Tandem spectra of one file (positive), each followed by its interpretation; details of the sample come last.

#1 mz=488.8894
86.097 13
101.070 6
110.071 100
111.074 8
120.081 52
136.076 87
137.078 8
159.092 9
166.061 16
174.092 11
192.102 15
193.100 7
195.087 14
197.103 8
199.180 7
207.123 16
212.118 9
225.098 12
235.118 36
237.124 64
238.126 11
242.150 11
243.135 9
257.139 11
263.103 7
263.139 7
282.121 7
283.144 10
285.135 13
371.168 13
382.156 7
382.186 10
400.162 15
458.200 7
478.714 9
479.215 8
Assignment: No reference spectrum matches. No formula scored well. Small ions: 101.070 C4H9N2O+, 86.097 C5H12N+. Retention 3.4 min.

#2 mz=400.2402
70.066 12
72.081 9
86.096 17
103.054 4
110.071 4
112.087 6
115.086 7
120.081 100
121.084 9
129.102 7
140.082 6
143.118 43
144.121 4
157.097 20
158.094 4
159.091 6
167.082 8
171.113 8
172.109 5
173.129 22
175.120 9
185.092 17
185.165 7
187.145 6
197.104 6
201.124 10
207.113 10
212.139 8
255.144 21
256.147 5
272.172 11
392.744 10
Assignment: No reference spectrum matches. No formula scored well. Small ions: 115.086 C5H11N2O+, 86.096 C5H12N+, 72.081 C4H10N+, 70.066 C4H8N+. Commonly read as 86.096 (leucine or isoleucine immonium), though other structures fit. Retention 3.5 min.

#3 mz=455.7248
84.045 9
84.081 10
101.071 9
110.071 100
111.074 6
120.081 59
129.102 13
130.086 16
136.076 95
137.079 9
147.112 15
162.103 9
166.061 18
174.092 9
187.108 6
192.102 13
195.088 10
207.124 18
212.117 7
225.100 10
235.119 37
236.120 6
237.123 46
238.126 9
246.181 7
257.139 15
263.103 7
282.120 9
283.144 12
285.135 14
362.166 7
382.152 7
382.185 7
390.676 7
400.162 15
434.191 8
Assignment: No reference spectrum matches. No formula scored well. Small ions: 101.071 C4H9N2O+, 84.081 C5H10N+. Retention 3.5 min.

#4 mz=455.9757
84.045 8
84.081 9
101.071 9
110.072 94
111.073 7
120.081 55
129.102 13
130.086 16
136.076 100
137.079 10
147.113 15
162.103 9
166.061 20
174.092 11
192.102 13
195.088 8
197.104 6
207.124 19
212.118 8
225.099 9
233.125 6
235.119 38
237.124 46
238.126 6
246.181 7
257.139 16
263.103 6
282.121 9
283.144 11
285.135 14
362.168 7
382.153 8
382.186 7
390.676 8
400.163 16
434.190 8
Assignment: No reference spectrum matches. No formula scored well. Small ions: 101.071 C4H9N2O+, 84.081 C5H10N+. Retention 3.5 min.

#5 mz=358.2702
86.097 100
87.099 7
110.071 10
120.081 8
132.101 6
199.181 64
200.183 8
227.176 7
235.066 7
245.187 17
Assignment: Likely formula C18H35N3O4 ([M+H]+, ion C18H36N3O4+). Retention 3.5 min.
Possible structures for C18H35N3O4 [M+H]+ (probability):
Leu-leu-leu, CC(C)CC(N)C(=O)NC(CC(C)C)C(=O)NC(CC(C)C)C(=O)O: 15%
Ile-Ile-Ile, CCC(C)C(N)C(=O)NC(C(=O)NC(C(=O)O)C(C)CC)C(C)CC: 4%
something else: 81%

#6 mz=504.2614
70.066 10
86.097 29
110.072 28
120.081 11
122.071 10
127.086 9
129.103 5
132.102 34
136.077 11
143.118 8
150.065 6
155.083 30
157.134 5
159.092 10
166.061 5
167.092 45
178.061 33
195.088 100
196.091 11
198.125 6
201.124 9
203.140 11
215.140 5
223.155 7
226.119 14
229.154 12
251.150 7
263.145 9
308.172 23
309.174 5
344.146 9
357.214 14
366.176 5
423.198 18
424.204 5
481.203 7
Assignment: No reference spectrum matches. No formula scored well. Small ions: 86.097 C5H12N+, 70.066 C4H8N+. Commonly read as 86.097 (leucine or isoleucine immonium), though other structures fit. Retention 3.5 min.

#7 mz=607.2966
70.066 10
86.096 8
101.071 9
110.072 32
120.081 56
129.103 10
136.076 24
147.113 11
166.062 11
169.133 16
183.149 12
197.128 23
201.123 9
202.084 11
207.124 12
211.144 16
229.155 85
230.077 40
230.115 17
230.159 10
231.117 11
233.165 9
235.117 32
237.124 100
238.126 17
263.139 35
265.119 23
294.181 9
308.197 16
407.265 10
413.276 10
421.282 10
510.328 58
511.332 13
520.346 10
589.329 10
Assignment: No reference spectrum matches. No formula scored well. Small ions: 101.071 C4H9N2O+, 86.096 C5H12N+, 70.066 C4H8N+. Retention 3.5 min.

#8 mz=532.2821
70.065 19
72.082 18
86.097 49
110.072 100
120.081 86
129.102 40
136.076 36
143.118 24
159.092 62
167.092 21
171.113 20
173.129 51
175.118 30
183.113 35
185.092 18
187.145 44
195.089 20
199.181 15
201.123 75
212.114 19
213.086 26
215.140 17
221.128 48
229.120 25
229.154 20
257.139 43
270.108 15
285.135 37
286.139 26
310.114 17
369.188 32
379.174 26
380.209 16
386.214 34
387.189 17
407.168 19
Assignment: Likely formula C26H37N5O7 ([M+H]+, ion C26H38N5O7+). Likely class: Polypeptides. A better scan would help confirm this. Retention 3.5 min.

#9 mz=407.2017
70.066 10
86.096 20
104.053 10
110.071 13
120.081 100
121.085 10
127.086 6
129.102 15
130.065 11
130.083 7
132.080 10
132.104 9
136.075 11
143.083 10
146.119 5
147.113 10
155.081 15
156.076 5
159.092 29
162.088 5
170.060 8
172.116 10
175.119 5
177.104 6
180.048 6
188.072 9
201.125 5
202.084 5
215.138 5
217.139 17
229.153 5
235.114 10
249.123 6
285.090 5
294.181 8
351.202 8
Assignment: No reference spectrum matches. Candidate ion formulas, none certain: C21H31N2O4S+ (96% of fragment height). Small ions: 86.096 C5H12N+, 70.066 C4H8N+. Commonly read as 86.096 (leucine or isoleucine immonium), though other structures fit. Retention 3.5 min.

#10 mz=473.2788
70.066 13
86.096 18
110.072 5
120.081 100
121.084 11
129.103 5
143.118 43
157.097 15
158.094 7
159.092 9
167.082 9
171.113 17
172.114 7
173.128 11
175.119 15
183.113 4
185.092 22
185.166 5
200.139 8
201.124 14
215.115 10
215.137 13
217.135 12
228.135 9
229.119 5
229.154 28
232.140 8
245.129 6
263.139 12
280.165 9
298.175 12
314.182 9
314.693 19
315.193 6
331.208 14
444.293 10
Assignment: Likely formula C22H40N4O5S ([M+H]+, ion C22H41N4O5S+). A better scan would help confirm this. Retention 3.6 min.

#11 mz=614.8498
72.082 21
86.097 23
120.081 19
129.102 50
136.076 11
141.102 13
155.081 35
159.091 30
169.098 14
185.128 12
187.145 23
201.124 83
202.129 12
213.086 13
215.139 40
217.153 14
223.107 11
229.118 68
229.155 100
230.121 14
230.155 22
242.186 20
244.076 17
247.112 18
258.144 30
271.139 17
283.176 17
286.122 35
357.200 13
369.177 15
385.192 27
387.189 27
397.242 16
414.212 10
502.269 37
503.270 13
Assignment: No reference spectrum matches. No formula scored well. Small ions: 86.097 C5H12N+, 72.082 C4H10N+. Commonly read as 86.097 (leucine or isoleucine immonium), though other structures fit. Retention 3.6 min.

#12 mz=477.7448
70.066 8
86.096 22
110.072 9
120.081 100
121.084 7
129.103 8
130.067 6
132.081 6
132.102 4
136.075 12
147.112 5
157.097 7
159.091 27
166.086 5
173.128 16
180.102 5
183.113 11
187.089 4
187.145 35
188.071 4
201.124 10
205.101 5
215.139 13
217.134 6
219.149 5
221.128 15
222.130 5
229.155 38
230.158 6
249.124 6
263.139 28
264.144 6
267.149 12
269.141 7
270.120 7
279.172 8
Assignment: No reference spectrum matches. No formula scored well. Small ions: 147.112 C6H15N2O2+, 86.096 C5H12N+, 70.066 C4H8N+. Commonly read as 86.096 (leucine or isoleucine immonium), though other structures fit. Retention 3.6 min.

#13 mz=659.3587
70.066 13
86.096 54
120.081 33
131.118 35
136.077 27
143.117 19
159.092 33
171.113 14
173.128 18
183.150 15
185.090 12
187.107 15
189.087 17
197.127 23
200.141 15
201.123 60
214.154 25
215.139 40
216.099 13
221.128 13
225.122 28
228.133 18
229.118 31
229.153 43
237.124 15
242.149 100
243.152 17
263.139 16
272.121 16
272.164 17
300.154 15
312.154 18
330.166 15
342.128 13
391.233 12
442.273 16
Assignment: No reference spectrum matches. No formula scored well. Small ions: 86.096 C5H12N+, 70.066 C4H8N+. Commonly read as 86.096 (leucine or isoleucine immonium), though other structures fit. Retention 3.6 min.

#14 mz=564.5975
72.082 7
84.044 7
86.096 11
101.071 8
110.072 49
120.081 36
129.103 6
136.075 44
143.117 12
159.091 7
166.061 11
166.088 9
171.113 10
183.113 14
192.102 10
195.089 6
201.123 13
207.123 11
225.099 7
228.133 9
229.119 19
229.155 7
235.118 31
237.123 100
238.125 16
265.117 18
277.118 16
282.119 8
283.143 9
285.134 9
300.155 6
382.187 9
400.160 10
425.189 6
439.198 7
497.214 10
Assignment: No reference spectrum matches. No formula scored well. Small ions: 101.071 C4H9N2O+, 86.096 C5H12N+, 72.082 C4H10N+. Retention 3.6 min.

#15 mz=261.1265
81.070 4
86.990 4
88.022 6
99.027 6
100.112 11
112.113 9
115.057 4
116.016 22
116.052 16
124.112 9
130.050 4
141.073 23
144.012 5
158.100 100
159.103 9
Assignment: [M+H]+ of C11H20N2O3S; probably 2-[(2-pentyl-1,3-thiazolidine-4-carbonyl)amino]acetic acid, CCCCCC1NC(C(=O)NCC(=O)O)CS1 or a near isomer. Likely class: Carboxylic acids and derivatives. Retention 3.6 min.
Possible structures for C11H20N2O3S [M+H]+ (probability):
2-[(2-pentyl-1,3-thiazolidine-4-carbonyl)amino]acetic acid, CCCCCC1NC(C(=O)NCC(=O)O)CS1: 76%
something else: 24%

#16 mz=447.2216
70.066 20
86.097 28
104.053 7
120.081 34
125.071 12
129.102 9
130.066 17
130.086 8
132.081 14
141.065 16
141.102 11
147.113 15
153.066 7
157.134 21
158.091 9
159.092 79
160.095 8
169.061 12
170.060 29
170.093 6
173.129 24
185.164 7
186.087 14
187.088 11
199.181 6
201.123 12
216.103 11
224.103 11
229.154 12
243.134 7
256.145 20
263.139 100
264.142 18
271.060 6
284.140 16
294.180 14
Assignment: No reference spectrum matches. No formula scored well. Small ions: 86.097 C5H12N+, 70.066 C4H8N+. Commonly read as 86.097 (leucine or isoleucine immonium), 70.066 (proline immonium), though other structures fit. Retention 3.6 min.

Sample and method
Sample origin: Mus musculus
Acquired on: impact
Study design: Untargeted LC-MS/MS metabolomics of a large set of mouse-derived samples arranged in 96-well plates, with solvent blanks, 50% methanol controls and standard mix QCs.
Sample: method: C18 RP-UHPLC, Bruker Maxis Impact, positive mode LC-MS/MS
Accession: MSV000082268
